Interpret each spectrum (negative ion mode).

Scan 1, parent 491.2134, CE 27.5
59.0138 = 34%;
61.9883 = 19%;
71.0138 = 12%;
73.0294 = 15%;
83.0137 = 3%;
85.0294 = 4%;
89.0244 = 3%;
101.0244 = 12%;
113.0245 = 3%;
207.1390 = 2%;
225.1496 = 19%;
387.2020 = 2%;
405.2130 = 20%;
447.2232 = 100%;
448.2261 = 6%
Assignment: Ion formula C22H35O12-; adduct and structure open.

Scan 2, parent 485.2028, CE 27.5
57.0345 = 8% = C3H5O-;
59.0138 = 23% = C2H3O2-;
71.0138 = 13% = C3H3O2-;
85.0295 = 52% = C4H5O2-;
89.0245 = 11% = C3H5O3-;
96.9601 = 7%;
99.0088 = 8% = C4H3O3-;
101.0244 = 10% = C4H5O3-;
103.0401 = 36% = C4H7O3-;
113.0245 = 5% = C5H5O3-;
119.0349 = 6% = C4H7O4-;
121.0659 = 6% = C8H9O-;
137.0972 = 51% = C9H13O-;
147.0300 = 7% = C5H7O5-;
167.0017 = 4%;
175.1126 = 10% = C12H15O-;
191.0196 = 15% = C6H7O7-;
219.1024 = 14% = C13H15O3-;
237.1129 = 6% = C13H17O4-;
265.0927 = 100% = C10H17O8-;
266.0962 = 4%;
485.2041 = 63% = C23H33O11- (precursor)
Assignment: Tentative composition C23H33O11-. Estimated probability 0.82.

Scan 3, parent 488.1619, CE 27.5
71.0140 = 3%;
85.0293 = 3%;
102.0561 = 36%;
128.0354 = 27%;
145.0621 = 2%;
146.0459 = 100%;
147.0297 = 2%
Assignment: Fragments with one fitting formula: 128.0354 C5H6NO3-, 102.0561 C4H8NO2-.

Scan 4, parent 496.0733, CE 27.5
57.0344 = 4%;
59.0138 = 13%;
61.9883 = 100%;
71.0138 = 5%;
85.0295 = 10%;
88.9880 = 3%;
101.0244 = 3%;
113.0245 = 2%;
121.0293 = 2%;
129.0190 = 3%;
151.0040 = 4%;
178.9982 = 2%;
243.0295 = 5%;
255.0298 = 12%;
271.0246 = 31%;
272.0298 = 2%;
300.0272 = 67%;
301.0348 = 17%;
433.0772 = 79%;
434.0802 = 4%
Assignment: Fragments with one fitting formula: 85.0295 C4H5O2-, 59.0138 C2H3O2-.

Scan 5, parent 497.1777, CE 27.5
59.0138 = 18% = C2H3O2-;
71.0138 = 9% = C3H3O2-;
85.0295 = 19% = C4H5O2-;
120.0455 = 11% = C7H6NO-;
122.0611 = 34% = C7H8NO-;
124.0768 = 37% = C7H10NO-;
148.0404 = 82% = C8H6NO2-;
150.0561 = 31% = C8H8NO2-;
166.0505 = 10% = C8H8NO3-;
212.0945 = 17%;
215.1189 = 26% = C13H15N2O-;
225.0669 = 29% = C13H9N2O2-;
227.1188 = 33% = C14H15N2O-;
240.0904 = 31% = C14H12N2O2-•;
243.1131 = 19%;
255.1139 = 53% = C15H15N2O2-;
273.1242 = 80%;
299.1036 = 19% = C16H15N2O4-;
316.1039 = 11% = C13H18NO8-;
317.1140 = 100%;
335.1250 = 39% = C16H19N2O6-;
479.1671 = 87% = C22H27N2O10- (loss of H2O)
Assignment: C22H29N2O11-; most likely C22H30N2O11 as [M-H]-. No structure assigned. Estimated probability 0.80.

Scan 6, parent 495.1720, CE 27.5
59.0137 = 4%;
71.0138 = 3%;
83.0503 = 15% = C5H7O-;
85.0659 = 3%;
89.0244 = 2%;
111.0452 = 100% = C6H7O2-;
112.0487 = 2%;
173.0454 = 80% = C7H9O5-;
303.1076 = 3%;
315.0712 = 2%
Assignment: Tentative composition C20H31O14-. Estimated probability 0.86.

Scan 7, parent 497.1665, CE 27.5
59.0138 = 100% = C2H3O2-;
61.9883 = 10%;
71.0138 = 24% = C3H3O2-;
73.0295 = 31% = C3H5O2-;
83.0140 = 8% = C4H3O2-;
85.0295 = 13% = C4H5O2-;
89.0244 = 7% = C3H5O3-;
101.0244 = 23% = C4H5O3-;
103.0401 = 11% = C4H7O3-;
113.0245 = 9% = C5H5O3-;
121.0296 = 11% = C7H5O2-;
135.0450 = 11% = C8H7O2-;
149.0607 = 6% = C9H9O2-;
161.1335 = 50% = C12H17-;
185.1332 = 4% = C14H17-;
187.1127 = 44% = C13H15O-;
205.1233 = 45% = C13H17O2-;
229.1232 = 17% = C15H17O2-;
249.1130 = 24% = C14H17O4-;
265.0925 = 14%;
383.1346 = 11% = C18H23O9-;
453.2137 = 9%
Assignment: C23H29O12-; most likely C23H30O12 as [M-H]-. No structure assigned. Estimated probability 0.85.

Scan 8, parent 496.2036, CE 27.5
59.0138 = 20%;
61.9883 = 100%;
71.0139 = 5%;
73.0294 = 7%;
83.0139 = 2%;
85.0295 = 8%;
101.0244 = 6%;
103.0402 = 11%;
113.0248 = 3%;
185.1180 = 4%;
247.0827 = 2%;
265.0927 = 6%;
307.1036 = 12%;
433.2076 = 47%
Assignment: Fragments with one fitting formula: 103.0402 C4H7O3-, 101.0244 C4H5O3-, 85.0295 C4H5O2-, 73.0294 C3H5O2-, 71.0139 C3H3O2-, 59.0138 C2H3O2-.

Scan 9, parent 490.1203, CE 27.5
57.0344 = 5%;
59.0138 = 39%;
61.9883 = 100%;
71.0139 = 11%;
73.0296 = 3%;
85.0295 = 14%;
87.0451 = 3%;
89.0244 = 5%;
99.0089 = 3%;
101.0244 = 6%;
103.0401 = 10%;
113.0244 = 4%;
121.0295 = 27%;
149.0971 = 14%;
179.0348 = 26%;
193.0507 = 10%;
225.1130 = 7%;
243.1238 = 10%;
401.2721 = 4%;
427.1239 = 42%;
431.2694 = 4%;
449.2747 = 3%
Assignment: Fragments with one fitting formula: 103.0401 C4H7O3-, 101.0244 C4H5O3-, 85.0295 C4H5O2-, 71.0139 C3H3O2-, 59.0138 C2H3O2-.

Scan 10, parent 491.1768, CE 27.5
59.0138 = 4%;
60.9930 = 13% = CHO3-;
88.9881 = 100% = C2HO4-;
89.0244 = 8% = C3H5O3-;
167.0350 = 3%;
209.0453 = 4%;
251.0559 = 11% = C12H11O6-;
281.0665 = 8% = C13H13O7-;
371.0969 = 3%
Assignment: Tentative composition C21H31O13-. Estimated probability 0.77.

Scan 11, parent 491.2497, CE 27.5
59.0138 = 100% = C2H3O2-;
61.9883 = 9%;
65.0032 = 5% = C4HO-;
71.0139 = 6% = C3H3O2-;
73.0295 = 4%;
83.0140 = 4%;
85.0294 = 5% = C4H5O2-;
89.0246 = 3%;
101.0244 = 6% = C4H5O3-;
107.0140 = 9%;
113.0246 = 4%;
125.0246 = 3%;
135.0453 = 40% = C8H7O2-;
151.0037 = 55%;
164.0482 = 3%;
179.0708 = 4%;
180.0749 = 4%;
243.1241 = 3%;
287.0561 = 45%;
371.2071 = 18%;
389.2198 = 6% = C19H33O8-;
431.2279 = 13%
Assignment: Tentative composition C23H39O11-. Estimated probability 0.88.

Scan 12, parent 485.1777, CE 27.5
57.0346 = 6% = C3H5O-;
59.0138 = 19% = C2H3O2-;
71.0138 = 19% = C3H3O2-;
73.0293 = 6% = C3H5O2-;
85.0295 = 44% = C4H5O2-;
89.0244 = 9% = C3H5O3-;
101.0243 = 14% = C4H5O3-;
113.0245 = 7% = C5H5O3-;
129.0195 = 15% = C5H5O4-;
134.0376 = 7% = C8H6O2-•;
147.0302 = 7% = C5H7O5-;
161.0720 = 44% = C9H9N2O-;
175.0876 = 15% = C10H11N2O-;
189.0669 = 65% = C10H9N2O2-;
191.0197 = 22% = C6H7O7-;
193.0504 = 24% = C10H9O4-;
203.0826 = 16% = C11H11N2O2-;
209.0301 = 7% = C6H9O8-;
221.0661 = 5%;
305.1139 = 7%;
355.1026 = 6%;
485.1781 = 100% = C21H29N2O11- (precursor)
Assignment: C21H29N2O11-; most likely C21H30N2O11 as [M-H]-. No structure assigned. Estimated probability 0.90.

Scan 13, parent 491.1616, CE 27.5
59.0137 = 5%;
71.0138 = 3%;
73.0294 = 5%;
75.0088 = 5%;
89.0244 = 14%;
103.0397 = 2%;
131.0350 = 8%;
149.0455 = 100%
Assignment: Tentative formulas, best first: C30H23N2O5- 0.26. Fragments with one fitting formula: 89.0244 C3H5O3-, 73.0294 C3H5O2-.

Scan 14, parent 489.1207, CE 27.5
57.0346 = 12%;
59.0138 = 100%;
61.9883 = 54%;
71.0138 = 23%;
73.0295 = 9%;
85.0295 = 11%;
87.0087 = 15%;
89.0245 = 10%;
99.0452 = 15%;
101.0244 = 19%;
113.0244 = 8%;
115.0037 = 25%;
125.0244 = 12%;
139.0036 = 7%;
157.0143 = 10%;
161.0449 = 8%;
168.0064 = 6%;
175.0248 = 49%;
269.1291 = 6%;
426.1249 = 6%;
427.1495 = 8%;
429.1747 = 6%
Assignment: Fragments with one fitting formula: 125.0244 C6H5O3-, 115.0037 C4H3O4-, 113.0244 C5H5O3-, 101.0244 C4H5O3-, 99.0452 C5H7O2-, 89.0245 C3H5O3-, 87.0087 C3H3O3-, 85.0295 C4H5O2-, 73.0295 C3H5O2-, 71.0138 C3H3O2-, 59.0138 C2H3O2-, 57.0346 C3H5O-.

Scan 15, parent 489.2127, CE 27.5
59.0138 = 6% = C2H3O2-;
71.0138 = 1% = C3H3O2-;
75.0088 = 1% = C2H3O3-;
83.0503 = 1% = C5H7O-;
85.0295 = 5% = C4H5O2-;
97.0293 = 1% = C5H5O2-;
99.0089 = 2% = C4H3O3-;
99.0452 = 1% = C5H7O2-;
107.0502 = 1% = C7H7O-;
109.0657 = 1% = C7H9O-;
111.0452 = 2% = C6H7O2-;
111.0814 = 1% = C7H11O-;
113.0242 = 1% = C5H5O3-;
121.0291 = 1% = C7H5O2-;
123.0449 = 1% = C7H7O2-;
137.0605 = 1% = C8H9O2-;
139.0401 = 1% = C7H7O3-;
349.1651 = 3%;
429.2503 = 1%;
445.1856 = 2%;
471.2619 = 1%;
489.2124 = 100% = C26H33O9- (precursor)
Assignment: Tentative composition C26H33O9-. Estimated probability 0.86.

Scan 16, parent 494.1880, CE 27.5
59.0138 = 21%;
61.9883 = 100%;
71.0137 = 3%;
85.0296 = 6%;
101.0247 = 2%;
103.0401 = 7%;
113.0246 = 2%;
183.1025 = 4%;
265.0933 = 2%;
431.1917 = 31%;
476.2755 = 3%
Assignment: Fragments with one fitting formula: 103.0401 C4H7O3-, 85.0296 C4H5O2-, 59.0138 C2H3O2-.

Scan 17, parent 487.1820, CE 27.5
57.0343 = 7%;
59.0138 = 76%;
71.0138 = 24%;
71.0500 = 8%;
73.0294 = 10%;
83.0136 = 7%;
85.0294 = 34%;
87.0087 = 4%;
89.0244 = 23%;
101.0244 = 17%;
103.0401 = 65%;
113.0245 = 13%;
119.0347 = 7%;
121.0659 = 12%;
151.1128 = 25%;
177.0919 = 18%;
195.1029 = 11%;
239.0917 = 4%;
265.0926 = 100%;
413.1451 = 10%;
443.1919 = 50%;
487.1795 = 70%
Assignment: Fragments with one fitting formula: 151.1128 C10H15O-, 121.0659 C8H9O-, 113.0245 C5H5O3-, 103.0401 C4H7O3-, 101.0244 C4H5O3-, 89.0244 C3H5O3-, 85.0294 C4H5O2-, 83.0136 C4H3O2-, 73.0294 C3H5O2-, 71.0500 C4H7O-, 71.0138 C3H3O2-, 59.0138 C2H3O2-, 57.0343 C3H5O-. Possible markers: 89.0244 (lactate).

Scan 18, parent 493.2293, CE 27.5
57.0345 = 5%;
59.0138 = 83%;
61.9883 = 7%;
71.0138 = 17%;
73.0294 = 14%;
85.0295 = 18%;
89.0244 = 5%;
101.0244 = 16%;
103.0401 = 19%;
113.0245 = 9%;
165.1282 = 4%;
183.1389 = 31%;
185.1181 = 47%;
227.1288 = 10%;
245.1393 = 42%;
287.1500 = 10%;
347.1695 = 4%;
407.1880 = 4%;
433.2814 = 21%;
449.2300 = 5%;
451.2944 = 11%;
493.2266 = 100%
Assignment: Tentative formulas, best first: C23H33N4O8- 0.09. Fragments with one fitting formula: 113.0245 C5H5O3-, 103.0401 C4H7O3-, 101.0244 C4H5O3-, 89.0244 C3H5O3-, 85.0295 C4H5O2-, 73.0294 C3H5O2-, 71.0138 C3H3O2-, 59.0138 C2H3O2-, 57.0345 C3H5O-.

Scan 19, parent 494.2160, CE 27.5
61.9883 = 7%;
78.9591 = 44% = O3P-;
96.9696 = 5% = H2O4P-;
152.9958 = 100% = C3H6O5P-;
171.0066 = 4%;
431.2200 = 30%
Assignment: C21H37NO10P-; most likely C21H38NO10P as [M-H]-. No structure assigned. Estimated probability 0.83.

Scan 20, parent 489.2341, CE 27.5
59.0138 = 100% = C2H3O2-;
71.0137 = 3%;
73.0294 = 2%;
85.0295 = 3%;
101.0244 = 3%;
103.0403 = 2%;
227.0348 = 20% = C13H7O4-;
229.0504 = 7% = C13H9O4-;
255.0297 = 43%;
256.0362 = 3%;
257.0452 = 4%;
265.0925 = 3%;
284.0325 = 56%;
285.0402 = 68%;
286.0436 = 2%
Assignment: Tentative composition C23H37O11-. Estimated probability 0.51.

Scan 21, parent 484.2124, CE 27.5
58.0299 = 8% = C2H4NO-;
59.0138 = 14% = C2H3O2-;
61.9883 = 13%;
74.0247 = 23% = C2H4NO2-;
86.0248 = 9% = C3H4NO2-;
87.0563 = 5% = C3H7N2O-;
99.0564 = 19% = C4H7N2O-;
128.0354 = 52% = C5H6NO3-;
135.0561 = 5% = C7H7N2O-;
143.0462 = 74% = C5H7N2O3-;
146.0458 = 7% = C5H8NO4-;
153.0670 = 5% = C7H9N2O2-;
160.0072 = 22% = C5H6NO3S-;
167.0462 = 5% = C7H7N2O3-;
177.0339 = 7% = C5H9N2O3S-;
179.0465 = 16% = C8H7N2O3-;
210.0883 = 15% = C9H12N3O3-;
254.0780 = 25%;
272.0887 = 38% = C10H14N3O6-;
288.0654 = 14%;
306.0764 = 100% = C10H16N3O6S-;
484.2185 = 8% = C22H34N3O7S- (precursor)
Assignment: Tentative composition C22H34N3O7S-. Estimated probability 0.77.

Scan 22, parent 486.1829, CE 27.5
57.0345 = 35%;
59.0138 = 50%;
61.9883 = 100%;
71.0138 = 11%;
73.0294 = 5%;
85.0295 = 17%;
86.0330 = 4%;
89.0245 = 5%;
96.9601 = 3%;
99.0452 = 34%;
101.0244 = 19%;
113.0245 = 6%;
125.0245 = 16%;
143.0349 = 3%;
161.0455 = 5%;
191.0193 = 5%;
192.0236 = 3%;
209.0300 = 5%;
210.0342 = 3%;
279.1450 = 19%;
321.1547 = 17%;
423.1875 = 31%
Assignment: Fragments with one fitting formula: 125.0245 C6H5O3-, 113.0245 C5H5O3-, 101.0244 C4H5O3-, 99.0452 C5H7O2-, 85.0295 C4H5O2-, 73.0294 C3H5O2-, 71.0138 C3H3O2-, 59.0138 C2H3O2-, 57.0345 C3H5O-.

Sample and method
Species named by the depositors: Melia azedarach
MS platform: Q Exactive
Project: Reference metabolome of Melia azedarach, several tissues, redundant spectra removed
